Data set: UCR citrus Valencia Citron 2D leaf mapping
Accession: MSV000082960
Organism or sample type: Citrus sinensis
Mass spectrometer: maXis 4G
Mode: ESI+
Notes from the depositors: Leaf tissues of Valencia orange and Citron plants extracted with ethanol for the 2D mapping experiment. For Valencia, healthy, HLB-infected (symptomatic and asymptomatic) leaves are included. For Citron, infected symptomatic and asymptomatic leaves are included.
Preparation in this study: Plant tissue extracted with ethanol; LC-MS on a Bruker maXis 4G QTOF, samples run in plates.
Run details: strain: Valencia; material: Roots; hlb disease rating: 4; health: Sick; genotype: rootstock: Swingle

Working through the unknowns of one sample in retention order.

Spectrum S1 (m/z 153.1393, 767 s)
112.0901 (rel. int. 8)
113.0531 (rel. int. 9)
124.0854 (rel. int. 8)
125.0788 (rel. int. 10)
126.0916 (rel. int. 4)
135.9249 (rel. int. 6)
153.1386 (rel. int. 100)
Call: Tentative composition C9H17N2+. A better scan would help confirm this.

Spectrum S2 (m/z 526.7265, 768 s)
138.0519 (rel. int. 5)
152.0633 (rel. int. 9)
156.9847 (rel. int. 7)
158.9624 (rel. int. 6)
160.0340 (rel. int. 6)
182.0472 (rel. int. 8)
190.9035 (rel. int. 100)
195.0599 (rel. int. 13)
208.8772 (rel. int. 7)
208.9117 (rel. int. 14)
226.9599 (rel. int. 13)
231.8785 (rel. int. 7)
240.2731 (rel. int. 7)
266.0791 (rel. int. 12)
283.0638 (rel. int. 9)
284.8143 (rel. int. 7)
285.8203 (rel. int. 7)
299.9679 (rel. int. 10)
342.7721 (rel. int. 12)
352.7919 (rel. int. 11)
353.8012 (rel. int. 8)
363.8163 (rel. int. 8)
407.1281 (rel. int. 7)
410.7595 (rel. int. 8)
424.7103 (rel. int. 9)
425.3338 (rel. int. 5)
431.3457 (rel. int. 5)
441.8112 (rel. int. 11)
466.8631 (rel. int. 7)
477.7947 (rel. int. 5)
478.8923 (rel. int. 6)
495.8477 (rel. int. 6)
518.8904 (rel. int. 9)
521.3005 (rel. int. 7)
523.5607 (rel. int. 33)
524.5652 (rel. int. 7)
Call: Reads as inorganic or metal-containing ion. (p = 0.65)

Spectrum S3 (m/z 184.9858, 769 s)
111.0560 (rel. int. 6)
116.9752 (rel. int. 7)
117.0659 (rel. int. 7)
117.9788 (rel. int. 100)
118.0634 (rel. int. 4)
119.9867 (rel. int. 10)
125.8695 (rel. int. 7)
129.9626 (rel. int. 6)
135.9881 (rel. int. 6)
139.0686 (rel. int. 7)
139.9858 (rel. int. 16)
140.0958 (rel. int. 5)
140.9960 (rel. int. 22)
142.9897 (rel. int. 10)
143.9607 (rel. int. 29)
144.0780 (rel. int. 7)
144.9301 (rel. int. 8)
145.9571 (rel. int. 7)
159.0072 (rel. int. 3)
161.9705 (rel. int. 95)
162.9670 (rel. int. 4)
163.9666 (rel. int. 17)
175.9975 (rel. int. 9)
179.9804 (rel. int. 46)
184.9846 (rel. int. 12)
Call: Reads as inorganic or metal-containing ion. (p = 0.80)

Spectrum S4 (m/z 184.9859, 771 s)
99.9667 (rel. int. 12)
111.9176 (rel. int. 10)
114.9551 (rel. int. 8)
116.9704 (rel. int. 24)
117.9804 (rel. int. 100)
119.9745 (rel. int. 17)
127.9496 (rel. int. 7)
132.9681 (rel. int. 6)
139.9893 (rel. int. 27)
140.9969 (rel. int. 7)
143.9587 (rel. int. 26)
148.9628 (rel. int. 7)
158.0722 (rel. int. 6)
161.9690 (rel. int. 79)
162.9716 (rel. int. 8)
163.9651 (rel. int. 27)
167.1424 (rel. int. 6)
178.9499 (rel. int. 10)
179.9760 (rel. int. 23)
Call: Reads as inorganic or metal-containing ion. (p = 0.80)

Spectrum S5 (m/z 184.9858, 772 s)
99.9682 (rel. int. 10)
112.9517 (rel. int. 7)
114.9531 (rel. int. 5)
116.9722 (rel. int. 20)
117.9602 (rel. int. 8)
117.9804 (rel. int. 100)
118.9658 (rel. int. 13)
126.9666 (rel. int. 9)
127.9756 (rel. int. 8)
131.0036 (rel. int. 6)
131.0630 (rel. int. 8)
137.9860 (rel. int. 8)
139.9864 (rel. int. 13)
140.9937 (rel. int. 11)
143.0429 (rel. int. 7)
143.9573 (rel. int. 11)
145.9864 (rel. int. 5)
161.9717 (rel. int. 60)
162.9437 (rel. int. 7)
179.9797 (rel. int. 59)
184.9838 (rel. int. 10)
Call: Reads as inorganic or metal-containing ion. (p = 0.80)

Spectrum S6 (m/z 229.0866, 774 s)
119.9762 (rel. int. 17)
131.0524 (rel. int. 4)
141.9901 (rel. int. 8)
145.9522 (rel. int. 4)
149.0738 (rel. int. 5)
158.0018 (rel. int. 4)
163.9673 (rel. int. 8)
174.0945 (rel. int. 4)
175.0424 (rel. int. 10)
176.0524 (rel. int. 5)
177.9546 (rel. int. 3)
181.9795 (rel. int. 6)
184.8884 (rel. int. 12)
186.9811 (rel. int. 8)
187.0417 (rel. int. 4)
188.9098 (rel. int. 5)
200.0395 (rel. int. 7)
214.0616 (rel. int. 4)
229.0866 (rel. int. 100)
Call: Composition C14H13O3+; not identified further. A better scan would help confirm this.

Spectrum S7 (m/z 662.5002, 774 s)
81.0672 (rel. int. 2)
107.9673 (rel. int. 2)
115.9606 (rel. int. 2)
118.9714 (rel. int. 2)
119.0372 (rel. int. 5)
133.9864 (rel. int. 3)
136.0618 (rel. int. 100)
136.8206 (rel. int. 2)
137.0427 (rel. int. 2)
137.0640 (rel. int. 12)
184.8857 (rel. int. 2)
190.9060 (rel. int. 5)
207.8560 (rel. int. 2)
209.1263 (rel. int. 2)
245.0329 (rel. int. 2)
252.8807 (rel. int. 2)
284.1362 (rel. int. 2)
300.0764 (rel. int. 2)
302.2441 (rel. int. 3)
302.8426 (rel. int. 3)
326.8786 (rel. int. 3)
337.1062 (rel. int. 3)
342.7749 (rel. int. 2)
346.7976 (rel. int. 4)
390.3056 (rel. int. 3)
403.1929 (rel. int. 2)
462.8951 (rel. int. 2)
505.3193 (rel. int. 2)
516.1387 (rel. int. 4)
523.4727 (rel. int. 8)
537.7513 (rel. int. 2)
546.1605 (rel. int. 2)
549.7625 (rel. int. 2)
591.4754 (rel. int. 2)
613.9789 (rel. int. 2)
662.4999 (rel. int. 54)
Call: Likely formula C40H63N5O3 ([M+H]+, ion C40H64N5O3+). A better scan would help confirm this. (p = 0.70).
Candidates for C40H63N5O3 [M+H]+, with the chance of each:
  adenosylhopane, CC(CCC1OC(n2cnc3c(N)ncnc32)C(O)C1O)C1CCC2(C)C1CCC1(C)C2CCC2C3(C)CCCC(C)(C)C3CCC21C (0.24)
  CC(CCC1OC(n2cnc3c(N)ncnc32)C(O)C1O)C1CC2CCC3(C)C(CCC4C5(C)CCCC(C)(C)C5CCC43C)C2(C)C1 (0.12)
  not listed (0.64)
Peaks:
  136.0618: C5H6N5+
  523.4727: C34H59N4+
  662.4999: precursor

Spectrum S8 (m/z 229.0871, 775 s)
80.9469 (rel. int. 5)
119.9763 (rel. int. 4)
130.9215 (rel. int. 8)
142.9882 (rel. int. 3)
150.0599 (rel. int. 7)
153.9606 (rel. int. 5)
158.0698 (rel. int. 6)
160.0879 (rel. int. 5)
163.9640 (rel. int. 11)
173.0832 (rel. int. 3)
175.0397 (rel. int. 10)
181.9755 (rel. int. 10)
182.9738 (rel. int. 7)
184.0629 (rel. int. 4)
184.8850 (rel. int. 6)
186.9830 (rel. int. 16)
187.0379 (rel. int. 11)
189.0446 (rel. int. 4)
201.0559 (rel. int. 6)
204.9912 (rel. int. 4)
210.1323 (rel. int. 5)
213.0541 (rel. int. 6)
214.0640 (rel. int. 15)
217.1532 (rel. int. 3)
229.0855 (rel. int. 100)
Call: Composition C14H13O3+; not identified further. A better scan would help confirm this.

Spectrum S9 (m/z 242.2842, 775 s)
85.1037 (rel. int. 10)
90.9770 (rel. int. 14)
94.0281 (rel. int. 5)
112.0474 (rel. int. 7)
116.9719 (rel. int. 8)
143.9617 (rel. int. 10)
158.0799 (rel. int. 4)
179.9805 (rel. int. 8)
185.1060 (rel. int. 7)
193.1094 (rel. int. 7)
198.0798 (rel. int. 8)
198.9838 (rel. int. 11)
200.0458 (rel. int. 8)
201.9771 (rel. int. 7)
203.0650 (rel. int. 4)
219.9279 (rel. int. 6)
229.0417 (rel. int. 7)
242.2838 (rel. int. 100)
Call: Tentative composition C16H36N+.

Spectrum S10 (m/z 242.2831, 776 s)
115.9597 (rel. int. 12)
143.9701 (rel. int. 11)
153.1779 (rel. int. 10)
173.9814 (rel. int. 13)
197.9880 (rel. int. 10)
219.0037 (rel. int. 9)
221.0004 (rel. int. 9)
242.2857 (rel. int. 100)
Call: Tentative composition C16H36N+. A better scan would help confirm this.

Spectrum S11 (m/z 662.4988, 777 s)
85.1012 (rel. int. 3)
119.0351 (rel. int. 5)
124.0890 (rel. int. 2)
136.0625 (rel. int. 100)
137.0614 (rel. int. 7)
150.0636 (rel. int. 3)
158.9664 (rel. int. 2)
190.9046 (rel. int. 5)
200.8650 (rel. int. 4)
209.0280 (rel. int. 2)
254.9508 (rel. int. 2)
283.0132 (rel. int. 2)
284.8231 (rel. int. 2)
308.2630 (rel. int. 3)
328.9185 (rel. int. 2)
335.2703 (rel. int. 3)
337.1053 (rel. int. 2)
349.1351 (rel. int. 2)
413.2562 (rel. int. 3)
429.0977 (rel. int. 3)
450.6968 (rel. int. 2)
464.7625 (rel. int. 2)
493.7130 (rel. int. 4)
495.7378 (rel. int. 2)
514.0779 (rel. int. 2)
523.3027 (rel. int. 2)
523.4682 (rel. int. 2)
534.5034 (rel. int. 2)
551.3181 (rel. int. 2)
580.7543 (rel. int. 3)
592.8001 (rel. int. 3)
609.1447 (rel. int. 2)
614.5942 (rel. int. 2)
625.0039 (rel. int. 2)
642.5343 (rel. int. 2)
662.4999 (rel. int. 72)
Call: Likely formula C40H63N5O3 ([M+H]+, ion C40H64N5O3+). A better scan would help confirm this. (p = 0.70).
Candidates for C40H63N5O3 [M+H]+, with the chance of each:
  adenosylhopane, CC(CCC1OC(n2cnc3c(N)ncnc32)C(O)C1O)C1CCC2(C)C1CCC1(C)C2CCC2C3(C)CCCC(C)(C)C3CCC21C (0.24)
  CC(CCC1OC(n2cnc3c(N)ncnc32)C(O)C1O)C1CC2CCC3(C)C(CCC4C5(C)CCCC(C)(C)C5CCC43C)C2(C)C1 (0.08)
  not listed (0.68)
Peaks:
  119.0351: C5H3N4+
  136.0625: C5H6N5+
  662.4999: precursor

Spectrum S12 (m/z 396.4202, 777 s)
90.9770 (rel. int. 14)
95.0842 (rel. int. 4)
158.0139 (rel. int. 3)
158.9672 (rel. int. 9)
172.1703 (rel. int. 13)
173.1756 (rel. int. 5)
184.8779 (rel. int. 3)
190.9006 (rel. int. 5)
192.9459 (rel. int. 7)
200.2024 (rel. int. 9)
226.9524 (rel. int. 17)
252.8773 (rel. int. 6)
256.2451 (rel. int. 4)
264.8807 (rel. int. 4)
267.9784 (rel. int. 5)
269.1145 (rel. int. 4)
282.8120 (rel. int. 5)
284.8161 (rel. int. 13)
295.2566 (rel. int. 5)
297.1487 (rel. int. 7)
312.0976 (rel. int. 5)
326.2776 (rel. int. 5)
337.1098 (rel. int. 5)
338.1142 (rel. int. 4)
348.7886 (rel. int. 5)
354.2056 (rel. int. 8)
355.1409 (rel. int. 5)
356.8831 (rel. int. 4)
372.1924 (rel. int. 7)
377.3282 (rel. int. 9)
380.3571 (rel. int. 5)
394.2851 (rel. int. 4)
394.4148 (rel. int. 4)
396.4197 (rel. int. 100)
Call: Tentative composition C26H54NO+.

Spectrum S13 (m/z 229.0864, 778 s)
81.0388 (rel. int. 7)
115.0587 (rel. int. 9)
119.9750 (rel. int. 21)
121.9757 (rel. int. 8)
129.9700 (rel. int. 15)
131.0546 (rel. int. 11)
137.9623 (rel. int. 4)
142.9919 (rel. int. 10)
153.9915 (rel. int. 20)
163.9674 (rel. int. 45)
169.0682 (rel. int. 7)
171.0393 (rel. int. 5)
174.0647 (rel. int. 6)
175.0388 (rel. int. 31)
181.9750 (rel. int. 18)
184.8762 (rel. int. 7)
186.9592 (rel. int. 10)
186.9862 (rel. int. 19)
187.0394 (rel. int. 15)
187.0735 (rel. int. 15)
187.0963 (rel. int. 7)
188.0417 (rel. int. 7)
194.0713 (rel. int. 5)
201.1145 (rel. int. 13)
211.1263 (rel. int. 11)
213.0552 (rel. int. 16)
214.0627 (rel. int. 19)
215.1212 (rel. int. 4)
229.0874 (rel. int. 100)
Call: Tentative composition C14H13O3+.

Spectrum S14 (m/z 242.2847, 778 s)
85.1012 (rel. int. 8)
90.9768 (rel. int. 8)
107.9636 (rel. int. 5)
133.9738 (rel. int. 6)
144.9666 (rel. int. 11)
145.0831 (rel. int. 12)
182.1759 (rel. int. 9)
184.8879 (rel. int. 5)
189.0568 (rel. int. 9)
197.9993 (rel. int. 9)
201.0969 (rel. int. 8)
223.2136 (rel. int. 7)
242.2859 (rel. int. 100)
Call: Tentative composition C16H36N+.

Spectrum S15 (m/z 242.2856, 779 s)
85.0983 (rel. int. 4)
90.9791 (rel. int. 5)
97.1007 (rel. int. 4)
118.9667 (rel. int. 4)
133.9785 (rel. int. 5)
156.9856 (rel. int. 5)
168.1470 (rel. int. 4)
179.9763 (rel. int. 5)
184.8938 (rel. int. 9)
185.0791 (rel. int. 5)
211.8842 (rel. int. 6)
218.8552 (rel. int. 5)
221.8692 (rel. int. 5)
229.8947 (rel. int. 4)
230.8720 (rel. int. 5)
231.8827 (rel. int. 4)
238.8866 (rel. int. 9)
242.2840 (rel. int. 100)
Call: Tentative composition C16H36N+. A better scan would help confirm this.

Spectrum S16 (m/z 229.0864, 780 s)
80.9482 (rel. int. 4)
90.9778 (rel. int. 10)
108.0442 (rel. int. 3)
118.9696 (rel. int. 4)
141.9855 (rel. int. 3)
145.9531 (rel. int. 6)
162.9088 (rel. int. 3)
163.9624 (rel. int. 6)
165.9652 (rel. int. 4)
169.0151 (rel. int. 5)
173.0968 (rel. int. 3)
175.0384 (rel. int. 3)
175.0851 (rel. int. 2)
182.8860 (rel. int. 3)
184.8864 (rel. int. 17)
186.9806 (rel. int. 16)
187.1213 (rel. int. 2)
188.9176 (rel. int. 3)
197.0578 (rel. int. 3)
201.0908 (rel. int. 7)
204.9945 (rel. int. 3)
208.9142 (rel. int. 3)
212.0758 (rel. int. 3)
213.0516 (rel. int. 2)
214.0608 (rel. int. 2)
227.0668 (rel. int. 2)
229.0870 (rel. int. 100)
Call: Tentative composition C14H13O3+.
